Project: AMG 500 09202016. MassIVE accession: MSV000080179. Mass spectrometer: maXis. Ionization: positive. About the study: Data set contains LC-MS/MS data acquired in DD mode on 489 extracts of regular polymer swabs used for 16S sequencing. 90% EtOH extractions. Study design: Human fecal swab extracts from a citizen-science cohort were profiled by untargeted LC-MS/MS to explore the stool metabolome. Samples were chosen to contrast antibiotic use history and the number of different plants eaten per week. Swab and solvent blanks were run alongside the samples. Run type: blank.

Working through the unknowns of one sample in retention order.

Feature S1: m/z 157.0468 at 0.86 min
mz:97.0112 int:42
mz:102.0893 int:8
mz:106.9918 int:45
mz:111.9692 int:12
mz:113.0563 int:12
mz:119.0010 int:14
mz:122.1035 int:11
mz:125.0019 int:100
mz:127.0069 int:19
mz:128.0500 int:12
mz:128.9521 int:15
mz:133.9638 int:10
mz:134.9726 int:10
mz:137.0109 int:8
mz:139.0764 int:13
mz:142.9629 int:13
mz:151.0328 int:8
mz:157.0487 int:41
Neutral losses: CO2 to 113.0563.

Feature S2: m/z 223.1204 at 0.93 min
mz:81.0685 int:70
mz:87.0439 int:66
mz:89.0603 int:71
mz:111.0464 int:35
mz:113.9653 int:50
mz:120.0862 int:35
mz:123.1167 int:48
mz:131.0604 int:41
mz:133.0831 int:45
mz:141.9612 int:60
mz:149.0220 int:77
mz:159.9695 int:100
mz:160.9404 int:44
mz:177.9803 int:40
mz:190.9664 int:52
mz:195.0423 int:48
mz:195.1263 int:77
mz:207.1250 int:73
Neutral losses: CO to 195.1263. Fragments with one fitting formula: 89.0603 C4H9O2+, 87.0439 C4H7O2+. Often a marker: 89.0603 (polyethylene glycol unit); isomers are possible.

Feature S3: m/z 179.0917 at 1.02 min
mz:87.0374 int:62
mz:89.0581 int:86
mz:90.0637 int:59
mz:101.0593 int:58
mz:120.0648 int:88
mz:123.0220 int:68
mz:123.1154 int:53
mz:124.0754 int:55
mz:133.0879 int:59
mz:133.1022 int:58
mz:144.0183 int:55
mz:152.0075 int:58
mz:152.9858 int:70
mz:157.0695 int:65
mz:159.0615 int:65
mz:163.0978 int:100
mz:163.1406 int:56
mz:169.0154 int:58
Ion formula probably C7H15O5+. Much of the strong signal is not assigned to this ion.

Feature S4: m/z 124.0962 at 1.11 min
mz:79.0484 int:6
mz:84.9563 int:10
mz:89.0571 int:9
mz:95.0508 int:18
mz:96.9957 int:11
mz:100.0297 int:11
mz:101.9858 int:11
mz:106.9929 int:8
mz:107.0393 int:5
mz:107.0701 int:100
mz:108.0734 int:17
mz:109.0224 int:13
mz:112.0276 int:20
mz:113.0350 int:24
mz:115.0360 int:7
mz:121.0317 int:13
Ion formula probably C4H14NO3+. A better scan would help confirm this.

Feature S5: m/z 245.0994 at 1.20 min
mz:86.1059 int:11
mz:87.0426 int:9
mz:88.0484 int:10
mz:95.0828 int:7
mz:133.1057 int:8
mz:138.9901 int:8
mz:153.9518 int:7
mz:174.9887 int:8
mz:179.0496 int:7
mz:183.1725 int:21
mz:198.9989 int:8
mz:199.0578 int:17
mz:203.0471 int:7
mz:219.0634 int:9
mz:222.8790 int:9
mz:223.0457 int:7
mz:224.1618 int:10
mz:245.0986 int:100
Neutral losses: C2H6O to 199.0578.

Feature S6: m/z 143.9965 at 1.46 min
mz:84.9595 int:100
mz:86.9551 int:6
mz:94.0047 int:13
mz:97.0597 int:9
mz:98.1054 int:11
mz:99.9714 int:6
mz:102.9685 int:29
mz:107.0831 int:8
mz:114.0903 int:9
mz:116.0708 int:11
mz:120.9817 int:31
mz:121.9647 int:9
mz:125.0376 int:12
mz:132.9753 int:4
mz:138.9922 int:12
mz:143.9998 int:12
Likely inorganic or metal-containing ion. Estimated probability 0.80.

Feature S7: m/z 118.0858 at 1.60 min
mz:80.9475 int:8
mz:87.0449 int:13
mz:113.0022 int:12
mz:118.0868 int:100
The ion is C5H12NO2+.

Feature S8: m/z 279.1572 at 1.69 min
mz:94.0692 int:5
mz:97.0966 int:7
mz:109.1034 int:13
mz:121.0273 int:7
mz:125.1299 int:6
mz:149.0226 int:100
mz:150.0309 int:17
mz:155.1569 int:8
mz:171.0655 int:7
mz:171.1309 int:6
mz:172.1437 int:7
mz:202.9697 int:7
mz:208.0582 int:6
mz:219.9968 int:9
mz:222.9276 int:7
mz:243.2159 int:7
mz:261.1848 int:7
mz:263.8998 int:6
Fragments with one fitting formula: 172.1437 C8H18N3O+. Ranked ion formulas (unconfirmed): C16H23O4+ (score 0.12, explains 32%).

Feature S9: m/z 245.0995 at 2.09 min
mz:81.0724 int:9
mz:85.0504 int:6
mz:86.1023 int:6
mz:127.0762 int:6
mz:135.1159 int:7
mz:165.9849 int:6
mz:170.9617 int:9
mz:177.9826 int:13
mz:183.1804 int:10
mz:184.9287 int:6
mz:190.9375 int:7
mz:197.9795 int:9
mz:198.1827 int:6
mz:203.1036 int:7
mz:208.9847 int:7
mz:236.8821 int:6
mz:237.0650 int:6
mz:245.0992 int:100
Unknown.

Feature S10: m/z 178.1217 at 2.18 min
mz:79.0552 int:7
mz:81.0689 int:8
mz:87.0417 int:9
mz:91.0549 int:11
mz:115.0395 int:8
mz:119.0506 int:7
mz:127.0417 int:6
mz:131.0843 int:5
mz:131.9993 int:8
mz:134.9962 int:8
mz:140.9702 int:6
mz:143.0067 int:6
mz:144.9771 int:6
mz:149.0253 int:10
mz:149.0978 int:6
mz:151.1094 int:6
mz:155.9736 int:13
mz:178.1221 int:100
Ion formula probably C11H16NO+. A better scan would help confirm this.

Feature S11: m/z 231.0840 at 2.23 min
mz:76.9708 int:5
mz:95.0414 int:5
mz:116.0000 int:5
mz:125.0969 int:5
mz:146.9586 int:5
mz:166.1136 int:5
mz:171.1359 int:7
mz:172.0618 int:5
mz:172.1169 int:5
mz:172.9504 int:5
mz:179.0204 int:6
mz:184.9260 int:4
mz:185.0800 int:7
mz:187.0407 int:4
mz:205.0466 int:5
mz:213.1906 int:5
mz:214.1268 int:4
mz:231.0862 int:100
Unknown.

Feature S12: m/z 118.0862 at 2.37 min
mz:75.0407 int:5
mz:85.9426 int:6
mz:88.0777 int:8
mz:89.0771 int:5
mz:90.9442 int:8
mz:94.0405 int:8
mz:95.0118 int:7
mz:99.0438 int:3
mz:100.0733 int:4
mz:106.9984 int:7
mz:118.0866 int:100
Ion formula probably C5H12NO2+.

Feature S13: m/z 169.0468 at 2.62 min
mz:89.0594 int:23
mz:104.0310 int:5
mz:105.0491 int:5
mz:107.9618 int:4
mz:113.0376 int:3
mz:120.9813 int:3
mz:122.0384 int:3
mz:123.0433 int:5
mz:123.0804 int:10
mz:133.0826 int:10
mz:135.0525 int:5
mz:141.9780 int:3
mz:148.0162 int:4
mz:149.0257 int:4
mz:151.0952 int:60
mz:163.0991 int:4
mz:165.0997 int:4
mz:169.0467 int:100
Ion formula probably C6H10NaO4+.

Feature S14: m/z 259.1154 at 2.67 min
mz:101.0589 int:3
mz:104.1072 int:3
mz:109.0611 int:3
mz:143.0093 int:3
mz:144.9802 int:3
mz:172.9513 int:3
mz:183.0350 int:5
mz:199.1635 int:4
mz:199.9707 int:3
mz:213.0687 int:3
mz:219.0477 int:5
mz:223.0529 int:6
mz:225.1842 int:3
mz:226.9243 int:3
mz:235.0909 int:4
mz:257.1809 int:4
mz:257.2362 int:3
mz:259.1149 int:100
Fragments with one fitting formula: 104.1072 C5H14NO+. Often a marker: 104.1072 (choline); isomers are possible.

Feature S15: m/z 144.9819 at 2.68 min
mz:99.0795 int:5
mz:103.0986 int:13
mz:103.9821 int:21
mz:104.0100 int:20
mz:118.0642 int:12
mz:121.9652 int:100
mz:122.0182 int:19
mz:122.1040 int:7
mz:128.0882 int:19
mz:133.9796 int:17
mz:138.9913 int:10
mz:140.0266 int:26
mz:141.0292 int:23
No annotation.

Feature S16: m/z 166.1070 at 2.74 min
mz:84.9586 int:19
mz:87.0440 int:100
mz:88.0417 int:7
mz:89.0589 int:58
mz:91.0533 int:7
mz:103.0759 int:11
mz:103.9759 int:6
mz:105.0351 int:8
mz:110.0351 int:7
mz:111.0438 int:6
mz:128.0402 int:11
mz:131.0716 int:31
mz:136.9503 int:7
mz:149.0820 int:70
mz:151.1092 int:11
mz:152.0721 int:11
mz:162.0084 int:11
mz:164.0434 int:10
Fragments with one fitting formula: 103.0759 C5H11O2+, 89.0589 C4H9O2+. Often a marker: 89.0589 (polyethylene glycol unit); isomers are possible.

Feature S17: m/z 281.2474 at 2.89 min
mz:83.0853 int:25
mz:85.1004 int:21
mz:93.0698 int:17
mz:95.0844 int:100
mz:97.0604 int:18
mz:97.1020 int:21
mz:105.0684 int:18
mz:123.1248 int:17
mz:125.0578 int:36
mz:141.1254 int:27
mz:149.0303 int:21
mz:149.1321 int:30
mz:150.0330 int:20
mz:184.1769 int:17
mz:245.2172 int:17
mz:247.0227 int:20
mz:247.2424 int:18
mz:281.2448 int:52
Fragments with one fitting formula: 149.1321 C11H17+, 97.1020 C7H13+, 93.0698 C7H9+, 85.1004 C6H13+, 83.0853 C6H11+.

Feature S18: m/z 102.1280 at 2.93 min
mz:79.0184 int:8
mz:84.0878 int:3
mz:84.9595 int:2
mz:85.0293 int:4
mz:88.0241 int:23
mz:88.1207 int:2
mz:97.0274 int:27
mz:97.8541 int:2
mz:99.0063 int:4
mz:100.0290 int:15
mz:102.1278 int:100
Ion formula probably C6H16N+. A better scan would help confirm this.

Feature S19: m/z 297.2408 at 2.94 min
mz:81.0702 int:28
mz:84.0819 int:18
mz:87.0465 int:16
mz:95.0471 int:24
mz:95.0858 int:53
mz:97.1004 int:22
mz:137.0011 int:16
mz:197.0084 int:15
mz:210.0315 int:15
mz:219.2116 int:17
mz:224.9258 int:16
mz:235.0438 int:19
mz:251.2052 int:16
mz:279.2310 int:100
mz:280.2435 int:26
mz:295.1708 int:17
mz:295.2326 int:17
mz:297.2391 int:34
Neutral losses: H2O to 279.2310. Fragments with one fitting formula: 97.1004 C7H13+, 95.0858 C7H11+, 81.0702 C6H9+.

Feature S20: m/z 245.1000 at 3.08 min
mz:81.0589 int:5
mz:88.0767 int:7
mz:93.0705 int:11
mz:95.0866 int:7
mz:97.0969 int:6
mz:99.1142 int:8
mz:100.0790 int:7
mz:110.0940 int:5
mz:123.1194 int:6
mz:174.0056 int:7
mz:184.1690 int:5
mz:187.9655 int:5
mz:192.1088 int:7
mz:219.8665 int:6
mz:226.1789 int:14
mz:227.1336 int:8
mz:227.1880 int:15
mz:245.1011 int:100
Fragments with one fitting formula: 93.0705 C7H9+.

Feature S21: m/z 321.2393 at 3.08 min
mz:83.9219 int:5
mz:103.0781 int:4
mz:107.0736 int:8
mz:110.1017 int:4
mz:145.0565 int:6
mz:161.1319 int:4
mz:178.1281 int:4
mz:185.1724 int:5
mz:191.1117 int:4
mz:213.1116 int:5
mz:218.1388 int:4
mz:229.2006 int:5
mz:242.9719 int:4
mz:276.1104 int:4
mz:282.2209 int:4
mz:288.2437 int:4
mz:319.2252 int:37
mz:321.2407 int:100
Not annotated.

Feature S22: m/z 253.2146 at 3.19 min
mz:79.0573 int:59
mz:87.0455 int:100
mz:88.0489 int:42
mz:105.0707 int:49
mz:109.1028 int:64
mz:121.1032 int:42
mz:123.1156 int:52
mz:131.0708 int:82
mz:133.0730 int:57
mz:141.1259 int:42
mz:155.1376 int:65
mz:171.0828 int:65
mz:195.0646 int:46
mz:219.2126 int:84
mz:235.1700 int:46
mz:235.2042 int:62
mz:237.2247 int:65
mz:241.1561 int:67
Neutral losses: H2O to 235.2042.

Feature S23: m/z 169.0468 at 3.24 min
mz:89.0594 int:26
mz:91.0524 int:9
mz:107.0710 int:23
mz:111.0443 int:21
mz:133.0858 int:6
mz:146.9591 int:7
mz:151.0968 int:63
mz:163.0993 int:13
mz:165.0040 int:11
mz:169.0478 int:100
Fragments with one fitting formula: 89.0594 C4H9O2+. Often a marker: 89.0594 (polyethylene glycol unit); isomers are possible.

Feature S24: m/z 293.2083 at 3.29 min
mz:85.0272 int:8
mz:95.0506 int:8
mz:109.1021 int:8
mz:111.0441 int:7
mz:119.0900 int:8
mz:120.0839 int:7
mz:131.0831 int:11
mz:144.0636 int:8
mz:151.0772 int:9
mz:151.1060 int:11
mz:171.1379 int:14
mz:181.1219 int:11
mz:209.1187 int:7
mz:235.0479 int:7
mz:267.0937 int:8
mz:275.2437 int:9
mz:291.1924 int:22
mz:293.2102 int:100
No confident match or formula.

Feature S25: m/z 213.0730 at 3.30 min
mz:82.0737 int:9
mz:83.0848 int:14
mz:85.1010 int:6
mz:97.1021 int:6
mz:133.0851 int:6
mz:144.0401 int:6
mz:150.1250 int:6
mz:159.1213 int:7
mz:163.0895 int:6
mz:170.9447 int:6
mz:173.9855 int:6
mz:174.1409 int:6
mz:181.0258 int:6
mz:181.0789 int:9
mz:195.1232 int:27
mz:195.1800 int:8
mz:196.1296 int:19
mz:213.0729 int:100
Fragments with one fitting formula: 85.1010 C6H13+, 83.0848 C6H11+.
